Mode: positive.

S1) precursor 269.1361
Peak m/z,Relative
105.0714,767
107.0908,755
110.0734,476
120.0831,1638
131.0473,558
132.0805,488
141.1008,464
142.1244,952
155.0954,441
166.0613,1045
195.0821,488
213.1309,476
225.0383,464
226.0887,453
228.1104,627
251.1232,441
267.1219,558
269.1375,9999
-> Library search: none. Formula: undetermined. Low-mass fragments fit 132.0805 C9H10N+. Retention time: 3.0 min.

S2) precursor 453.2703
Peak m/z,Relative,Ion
86.0965,3571,C5H12N+
120.0803,2154,C8H10N+
121.0849,696,
130.0647,1227,C9H8N+
132.0816,2204,C9H10N+
132.0997,599,
136.0776,637,
146.0593,632,
159.0907,1311,
166.0862,510,C9H12NO2+
197.1287,776,C10H17N2O2+
212.1053,666,
229.1556,9999,C11H21N2O3+
230.1580,1977,
258.1602,1926,C15H20N3O+
279.1523,948,
286.1579,822,
434.1963,527,
-> Ion C22H37N4O6+, likely [M+H]+ of C22H36N4O6; structure open. (p = 0.78). Retention time: 2.9 min.

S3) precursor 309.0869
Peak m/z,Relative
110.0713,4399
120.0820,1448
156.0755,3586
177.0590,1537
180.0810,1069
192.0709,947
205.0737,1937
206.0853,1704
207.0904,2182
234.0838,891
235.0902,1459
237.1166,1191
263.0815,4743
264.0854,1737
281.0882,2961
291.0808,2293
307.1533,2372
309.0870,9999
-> Ion formula probably C17H13N2O4+. Retention time: 3.0 min.

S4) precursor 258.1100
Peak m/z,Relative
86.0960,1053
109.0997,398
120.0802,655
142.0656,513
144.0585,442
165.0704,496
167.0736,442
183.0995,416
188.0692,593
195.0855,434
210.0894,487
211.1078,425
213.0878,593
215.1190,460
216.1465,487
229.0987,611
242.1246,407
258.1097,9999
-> Ion formula probably C13H17NNaO3+. Another ion of the same compound would help confirm this. Retention time: 3.0 min.

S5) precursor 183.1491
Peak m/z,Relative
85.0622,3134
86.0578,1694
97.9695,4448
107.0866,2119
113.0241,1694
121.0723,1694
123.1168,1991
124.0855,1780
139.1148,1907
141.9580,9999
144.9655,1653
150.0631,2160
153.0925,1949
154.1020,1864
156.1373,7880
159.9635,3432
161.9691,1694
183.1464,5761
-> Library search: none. Formula: undetermined. Precursor loses HCN to 156.1373. Low-mass fragments fit 123.1168 C9H15+, 107.0866 C8H11+. Retention time: 3.0 min.

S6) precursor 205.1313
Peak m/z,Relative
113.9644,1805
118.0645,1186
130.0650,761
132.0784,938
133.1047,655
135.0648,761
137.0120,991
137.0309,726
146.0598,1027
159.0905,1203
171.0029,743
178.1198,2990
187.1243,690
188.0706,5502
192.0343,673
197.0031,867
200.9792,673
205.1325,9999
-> Ion formula probably C10H18N2NaO+. A better scan would help confirm this. Retention time: 3.0 min.

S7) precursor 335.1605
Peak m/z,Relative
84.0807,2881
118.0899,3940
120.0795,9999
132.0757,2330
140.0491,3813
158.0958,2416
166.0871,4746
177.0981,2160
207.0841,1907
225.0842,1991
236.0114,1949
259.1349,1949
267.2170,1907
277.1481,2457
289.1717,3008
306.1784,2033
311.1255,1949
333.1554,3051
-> Ion formula probably C17H23N2O5+. A better scan would help confirm this. Much of the strong signal is not assigned to this ion. Retention time: 3.1 min.

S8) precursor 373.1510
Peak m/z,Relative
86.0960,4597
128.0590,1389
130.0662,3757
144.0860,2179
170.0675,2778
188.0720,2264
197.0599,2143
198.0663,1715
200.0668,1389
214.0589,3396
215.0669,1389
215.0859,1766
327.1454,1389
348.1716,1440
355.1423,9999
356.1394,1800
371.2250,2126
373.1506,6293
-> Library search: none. Ranked ion formulas (unconfirmed): C18H21N4O5+ 0.67. The first would be C18H20N4O5 as [M+H]+. If C18H21N4O5+: main product ions: 355.1423 C18H19N4O4+, 327.1454 C17H19N4O3+, 215.0669 C8H11N2O5+, 200.0668 C7H10N3O4+, 198.0663 C11H8N3O+, 197.0599 C13H9O2+, 188.0720 C11H10NO2+, 130.0662 C9H8N+, 86.0960 C5H12N+. Precursor loses CH2O2 to 327.1454. Retention time: 3.0 min.

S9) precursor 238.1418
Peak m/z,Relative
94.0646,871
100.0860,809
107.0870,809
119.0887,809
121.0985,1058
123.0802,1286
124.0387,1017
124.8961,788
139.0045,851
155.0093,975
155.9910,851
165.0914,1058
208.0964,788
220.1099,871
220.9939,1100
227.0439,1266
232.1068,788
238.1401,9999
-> Ion formula C11H21NNaO3+; adduct and structure open. Another ion of the same compound would help confirm this. Retention time: 3.1 min.

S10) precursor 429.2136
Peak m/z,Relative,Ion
84.0438,2459,C4H6NO+
86.0959,8583,C5H12N+
118.0643,1733,
130.0650,7270,C9H8N+
132.0811,6786,C9H10N+
132.1015,5668,C6H14NO2+
142.0655,3376,C10H8N+
144.0800,1863,
146.0603,3235,C9H8NO+
159.0912,8744,C10H11N2+
170.0599,2798,C11H8NO+
187.0882,3415,
188.0709,9999,C11H10NO2+
197.1313,1981,
205.0967,9813,C11H13N2O2+
270.1229,8900,C15H16N3O2+
272.1754,3027,C16H22N3O+
298.1197,5097,C16H16N3O3+
-> Ion C22H29N4O5+, likely [M+H]+ of C22H28N4O5; structure open. (p = 0.84). Retention time: 2.9 min.

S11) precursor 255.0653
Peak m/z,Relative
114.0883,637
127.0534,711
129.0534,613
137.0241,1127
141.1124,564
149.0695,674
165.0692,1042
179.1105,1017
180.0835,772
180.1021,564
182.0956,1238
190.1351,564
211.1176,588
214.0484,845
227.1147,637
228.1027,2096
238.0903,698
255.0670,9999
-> Ion formula probably C15H11O4+. Retention time: 2.9 min.

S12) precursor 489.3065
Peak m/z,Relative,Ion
86.0958,9999,C5H12N+
87.0987,1363,
120.0803,8920,C8H10N+
159.0921,1719,C10H11N2+
166.0872,1167,C9H12NO2+
183.1488,3818,C10H19N2O+
185.1637,2384,
199.1817,1280,C11H23N2O+
211.1436,2568,C11H19N2O2+
213.1558,1509,
227.1757,1554,C12H23N2O2+
229.1538,1465,C11H21N2O3+
245.1254,1097,C9H17N4O4+
245.1860,1572,C12H25N2O3+
265.1601,1249,C19H21O+
279.1700,4108,C15H23N2O3+
376.2245,4191,C20H30N3O4+
489.3054,5610,precursor
-> Ion C26H41N4O5+, likely [M+H]+ of C26H40N4O5; structure open. Likely class: Polypeptides. (p = 0.89). Retention time: 2.9 min.

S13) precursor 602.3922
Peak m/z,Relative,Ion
86.0972,7392,C5H12N+
111.0447,1863,C6H7O2+
120.0801,9999,C8H10N+
130.0491,2005,
170.0620,4326,
183.1473,7592,
184.1518,2551,
211.1441,4614,C11H19N2O2+
220.1209,1863,
233.1629,4011,
261.1081,2292,C10H17N2O6+
261.1593,2722,C15H21N2O2+
267.1285,2035,
271.1398,2063,C11H19N4O4+
358.2207,1833,C16H30N4O5+•
471.3189,2551,C23H43N4O6+
600.3287,2551,
602.3884,8222,precursor
-> Ion formula probably C32H52N5O6+. (p = 0.63). Retention time: 3.1 min.
Possible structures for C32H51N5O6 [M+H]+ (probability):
CC(C)CC(N)C(=O)NC(CC(C)C)C(=O)N1CCCC1C(=O)NC(Cc1ccccc1)C(=O)NC(CC(C)C)C(=O)O 9%
CCC(C)C(NC(=O)C(NC(=O)C(Cc1ccccc1)NC(=O)C(CC(C)C)NC(=O)C1CCCN1)C(C)CC)C(=O)O (in silico) 5%
CC(C)CC(NC(=O)C(N)Cc1ccccc1)C(=O)NC(CC(C)C)C(=O)NC(CC(C)C)C(=O)N1CCCC1C(=O)O 4%
something else 82%

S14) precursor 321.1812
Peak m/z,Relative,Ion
86.0947,2148,
100.1115,496,C6H14N+
120.0795,1894,
128.1065,9999,C7H14NO+
129.1110,579,
130.0642,530,
131.0632,661,
144.0809,1853,C10H10N+
150.0876,510,
162.0902,1467,
166.0885,1316,
177.1040,503,
188.0768,661,
208.0980,2239,C11H14NO3+
257.1677,613,
275.1755,971,C16H23N2O2+ loss of CH2O2
319.1530,579,
321.1783,3022,precursor
-> Ion C17H25N2O4+, likely [M+H]+ of C17H24N2O4; structure open. A better scan would help confirm this. (p = 0.77). Retention time: 2.8 min.

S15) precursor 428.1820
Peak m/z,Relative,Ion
84.0803,677,C5H10N+
86.0961,6972,C5H12N+
120.0803,9999,C8H10N+
121.0838,973,
129.1020,472,C6H13N2O+
130.0635,711,
132.1035,551,
157.1329,800,C8H17N2O+
166.0872,1361,C9H12NO2+
185.1287,832,C9H17N2O2+
189.1021,486,C11H13N2O+
199.1810,770,
217.0961,445,
235.1078,7436,C12H15N2O3+
236.1106,879,
245.1871,1200,
263.1033,2184,C13H15N2O4+
298.2139,713,
-> [M+H]+ of C22H25N3O6; a weak lead is Asp-Phe-Phe, NC(CC(=O)O)C(=O)NC(Cc1ccccc1)C(=O)NC(Cc1ccccc1)C(=O)O or something close to it. (p = 0.51). Retention time: 2.8 min.

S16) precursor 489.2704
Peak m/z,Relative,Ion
86.0965,7167,C5H12N+
120.0799,9999,
121.0829,3003,
129.1002,1242,
130.0633,1918,
132.0999,2861,
142.0668,1824,
166.0863,2029,C9H12NO2+
170.0646,1650,
197.1284,3003,C10H17N2O2+
211.0648,1604,
225.1290,1682,C16H17O+
231.1762,1949,C16H23O+
238.1357,1588,
243.1366,1352,C14H17N3O+•
259.1034,1273,C9H15N4O5+
265.1564,2688,C14H21N2O3+
487.1147,1226,
-> Ion formula probably C25H37N4O6+. A better scan would help confirm this. (p = 0.82). Retention time: 3.0 min.

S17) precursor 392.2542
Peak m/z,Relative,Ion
86.0962,9999,C5H12N+
87.0984,626,
103.0530,237,
120.0801,4438,C8H10N+
130.0670,252,
156.0811,232,
166.0864,928,C9H12NO2+
199.1806,7861,C11H23N2O+
200.1835,725,
215.0822,252,
227.1757,4336,C12H23N2O2+
228.1772,536,
233.1662,3081,C14H21N2O+
234.1684,397,
261.1606,1413,C15H21N2O2+
279.1716,3174,C15H23N2O3+
280.1731,356,
392.2594,268,precursor
-> [M+H]+ of C21H33N3O4; a weak lead is Leu-Ile-Phe, CCC(C)C(NC(=O)C(N)CC(C)C)C(=O)NC(Cc1ccccc1)C(=O)O or something close to it. Likely class: Polypeptides. (p = 0.52). Retention time: 2.8 min.
Possible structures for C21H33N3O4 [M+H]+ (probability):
Leu-Leu-Phe, CC(C)CC(N)C(=O)NC(CC(C)C)C(=O)NC(Cc1ccccc1)C(=O)O 14%
Ile-Leu-Phe, CCC(C)C(N)C(=O)NC(CC(C)C)C(=O)NC(Cc1ccccc1)C(=O)O 5%
Ile-Ile-Phe, CCC(C)C(N)C(=O)NC(C(=O)NC(Cc1ccccc1)C(=O)O)C(C)CC 4%
Leu-Ile-Phe, CCC(C)C(NC(=O)C(N)CC(C)C)C(=O)NC(Cc1ccccc1)C(=O)O 3%
something else 74%

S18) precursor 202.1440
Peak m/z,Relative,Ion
86.0955,3791,
110.0608,519,C6H8NO+ loss of C4H12O2
114.9516,530,
115.0528,485,
119.0490,542,
132.1021,9999,C6H14NO2+ loss of C4H6O
133.1045,451,
138.0905,440,
141.0041,485,
141.0639,519,
148.0022,496,
156.1019,463,C8H14NO2+ loss of C2H6O
156.1390,1964,C9H18NO+ loss of CH2O2
157.1386,440,
167.0388,440,
181.0947,485,
184.1341,496,C10H18NO2+ loss of H2O
185.0720,519,
-> Ion C10H20NO3+, likely [M+H]+ of C10H19NO3; structure open. Likely class: Carboxylic acids and derivatives. (p = 0.81). Retention time: 2.9 min.
Possible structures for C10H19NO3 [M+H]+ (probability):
3-methyl-2-(2-methylpropanoylamino)pentanoic acid, CCC(C)C(NC(=O)C(C)C)C(=O)O 16%
C4:0 N-Acyl Leucine, CCCC(=O)NC(CC(C)C)C(=O)O 4%
something else 80%

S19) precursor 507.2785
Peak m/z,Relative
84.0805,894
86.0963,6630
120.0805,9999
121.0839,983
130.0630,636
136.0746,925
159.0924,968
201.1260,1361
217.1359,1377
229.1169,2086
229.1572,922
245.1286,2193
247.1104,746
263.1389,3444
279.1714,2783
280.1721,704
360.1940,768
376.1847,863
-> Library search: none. Formula: undetermined. Low-mass fragments fit 120.0805 C8H10N+, 86.0963 C5H12N+, 84.0805 C5H10N+. Retention time: 2.8 min.

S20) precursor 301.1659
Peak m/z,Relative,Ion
97.0759,477,C5H9N2+
112.0865,1039,C5H10N3+
114.1021,1854,C5H12N3+
128.0617,530,
144.0803,911,C10H10N+
156.0807,3723,C11H10N+
170.0967,896,C12H12N+
175.1195,394,
181.0762,585,C12H9N2+
198.1279,6362,C14H16N+
199.1335,835,
215.1541,660,C14H19N2+ loss of C2H2N2O2
223.1229,611,C15H15N2+ loss of CH6N2O2
239.0831,587,
240.1495,3659,C15H18N3+ loss of CH3NO2
257.1772,9999,C15H21N4+ loss of CO2
258.1805,1792,
301.1660,4340,precursor
-> Ion formula probably C16H21N4O2+. (p = 0.58). Retention time: 2.8 min.

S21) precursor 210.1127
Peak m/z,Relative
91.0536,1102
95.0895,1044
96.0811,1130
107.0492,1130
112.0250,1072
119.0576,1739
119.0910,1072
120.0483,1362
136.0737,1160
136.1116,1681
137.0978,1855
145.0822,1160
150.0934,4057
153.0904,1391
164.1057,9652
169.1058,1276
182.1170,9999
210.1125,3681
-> Ion formula C11H16NO3+; adduct and structure open. Retention time: 3.0 min.

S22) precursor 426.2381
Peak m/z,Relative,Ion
86.0963,3252,C5H12N+
120.0802,9999,C8H10N+
121.0820,890,
129.0667,265,
130.0657,336,
144.0809,307,
146.0587,513,
159.0910,724,C10H11N2+
188.0710,1847,C11H10NO2+
205.0980,975,C11H13N2O2+
233.1647,5322,C14H21N2O+
234.1684,385,
261.1593,2456,C15H21N2O2+
262.1594,359,
267.1494,1813,C17H19N2O+
279.1687,1672,
295.1437,989,C18H19N2O2+
313.1530,660,
-> [M+H]+ of C24H31N3O4; a weak lead is Leu-Phe-Phe, CC(C)CC(N)C(=O)NC(Cc1ccccc1)C(=O)NC(Cc1ccccc1)C(=O)O or something close to it. Likely class: Polypeptides. (p = 0.52). Retention time: 2.9 min.
Possible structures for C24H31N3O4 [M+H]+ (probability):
Phe-Leu-Phe, CC(C)CC(NC(=O)C(N)Cc1ccccc1)C(=O)NC(Cc1ccccc1)C(=O)O 25%
Leu-Phe-Phe, CC(C)CC(N)C(=O)NC(Cc1ccccc1)C(=O)NC(Cc1ccccc1)C(=O)O 14%
Phe-Phe-Leu, CC(C)CC(NC(=O)C(Cc1ccccc1)NC(=O)C(N)Cc1ccccc1)C(=O)O 4%
Phe-Ile-Phe, CCC(C)C(NC(=O)C(N)Cc1ccccc1)C(=O)NC(Cc1ccccc1)C(=O)O 3%
something else 54%

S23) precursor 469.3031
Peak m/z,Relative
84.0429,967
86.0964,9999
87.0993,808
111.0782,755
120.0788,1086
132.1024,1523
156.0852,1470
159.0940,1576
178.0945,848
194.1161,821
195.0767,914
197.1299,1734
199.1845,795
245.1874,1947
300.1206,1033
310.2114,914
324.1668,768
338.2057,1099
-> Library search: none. Formula: undetermined. Low-mass fragments fit 86.0964 C5H12N+. Retention time: 3.0 min.

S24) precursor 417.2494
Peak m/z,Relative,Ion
86.0967,1947,C5H12N+
117.0565,1041,C8H7N+•
130.0643,3398,
132.0801,2219,C9H10N+
142.0650,1372,C10H8N+
144.0812,2844,C10H10N+
145.0768,950,C9H9N2+
159.0910,7260,C10H11N2+
160.0931,764,
170.0606,2373,C11H8NO+
186.1286,1597,C13H16N+
187.0854,1236,
213.1376,1234,
241.1346,1528,C15H17N2O+
258.1609,9999,C15H20N3O+
259.1642,801,
286.1543,3425,C16H20N3O2+
400.2274,921,
-> [M+H]+ of C22H32N4O4; a weak lead is CCC(C)C(NC(=O)C(NC(=O)C(N)Cc1c[nH]c2ccccc12)C(C)C)C(=O)O or something close to it. (p = 0.52). Retention time: 2.8 min.
Possible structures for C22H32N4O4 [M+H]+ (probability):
CCC(C)C(NC(=O)C(NC(=O)C(N)Cc1c[nH]c2ccccc12)C(C)C)C(=O)O 37%
CC(C)CC(NC(=O)C(NC(=O)C(N)Cc1c[nH]c2ccccc12)C(C)C)C(=O)O 17%
something else 46%

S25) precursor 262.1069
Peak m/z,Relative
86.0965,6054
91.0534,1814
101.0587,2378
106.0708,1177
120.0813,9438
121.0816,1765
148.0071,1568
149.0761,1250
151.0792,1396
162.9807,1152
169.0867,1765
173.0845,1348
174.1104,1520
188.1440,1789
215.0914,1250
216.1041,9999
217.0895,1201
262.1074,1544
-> Ion formula probably C14H16NO4+. Retention time: 2.9 min.

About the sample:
Species: Eggerthella lenta
Instrument: maXis
Preparation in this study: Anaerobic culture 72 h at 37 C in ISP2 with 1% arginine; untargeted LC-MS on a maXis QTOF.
This injection: setting: anaerobic, 37 C; time: 72 h; strain: DSM15644; method: maXis; medium: ISP2 with 1% arginine
Data set: UCSF E lenta cultures of 30 isolates
Tags: culture
MassIVE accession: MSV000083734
